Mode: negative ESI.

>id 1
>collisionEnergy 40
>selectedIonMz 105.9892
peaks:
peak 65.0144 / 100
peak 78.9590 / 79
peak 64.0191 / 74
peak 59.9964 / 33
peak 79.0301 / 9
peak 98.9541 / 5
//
No confident formula. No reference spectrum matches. The spectrum may be mixed. Observed at 160 s.

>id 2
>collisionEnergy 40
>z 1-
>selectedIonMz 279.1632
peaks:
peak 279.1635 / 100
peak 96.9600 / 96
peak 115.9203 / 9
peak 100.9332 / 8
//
Tentative composition C13H27O4S-. Likely class: Organic sulfuric acids and derivatives. Observed at 165 s.
Peak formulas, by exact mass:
- 279.1635: C13H27O4S- precursor
- 96.9600: HO4S-

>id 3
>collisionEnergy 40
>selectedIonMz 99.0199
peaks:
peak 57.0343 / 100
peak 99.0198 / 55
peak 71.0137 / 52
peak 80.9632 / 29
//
Ion formula C3H3N2O2-; adduct and structure open. Observed at 161 s.

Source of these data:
Acquired on: Thermo Q Exactive HF-X Orbitrap
Study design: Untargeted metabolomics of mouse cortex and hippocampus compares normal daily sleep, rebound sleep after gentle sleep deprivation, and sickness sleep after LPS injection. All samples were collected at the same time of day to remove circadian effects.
Sample: method: data-dependent MS/MS, negative mode; run type: pooled QC; chromatography: HILIC; SeQuant ZIC- pHILIC (150 x 2.1mm,5um); material: Brain
Dataset: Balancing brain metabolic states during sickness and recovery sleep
